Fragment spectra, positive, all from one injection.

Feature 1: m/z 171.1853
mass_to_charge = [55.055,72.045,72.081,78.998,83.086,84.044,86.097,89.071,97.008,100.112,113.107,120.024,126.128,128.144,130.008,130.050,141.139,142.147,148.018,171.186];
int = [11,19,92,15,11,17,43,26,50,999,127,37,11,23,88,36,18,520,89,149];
assignment = ["","","C4H10N+ (loss of C6H13N)","","","","C5H12N+ (loss of C5H11N)","","","C6H14N+ (loss of C4H9N)","C6H13N2+ (loss of C4H10)","","","","","","","","","precursor"]
Which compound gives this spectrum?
Ion C10H23N2+, likely [M+H]+ of C10H22N2; structure open. Estimated probability 0.87. It comes off at 573 s.
Candidates for C10H22N2 [M+H]+, with the chance of each: N,N,N',N'-tetraethylethene-1,2-diamine, CCN(C=CN(CC)CC)CC, p=17% | none of these, p=83%

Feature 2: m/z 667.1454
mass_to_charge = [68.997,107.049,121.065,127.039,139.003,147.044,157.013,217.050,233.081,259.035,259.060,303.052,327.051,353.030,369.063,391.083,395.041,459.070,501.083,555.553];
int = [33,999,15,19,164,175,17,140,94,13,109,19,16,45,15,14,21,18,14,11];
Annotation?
Tentative formulas, best first: C36H27O13+ (score 0.33, explains 93%). It comes off at 575 s.

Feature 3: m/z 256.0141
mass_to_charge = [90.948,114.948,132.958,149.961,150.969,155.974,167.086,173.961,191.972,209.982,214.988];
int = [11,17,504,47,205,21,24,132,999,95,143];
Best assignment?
Likely inorganic or metal-containing ion. Estimated probability 0.80. It comes off at 576 s.

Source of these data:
MS platform: Q Exactive
Run type: medium control
Setting: anaerobic
Extract: methanol-water 1:1
Time: 120 h
Method: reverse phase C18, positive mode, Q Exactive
Medium: PBS 1x enriched with chemical compounds
Project: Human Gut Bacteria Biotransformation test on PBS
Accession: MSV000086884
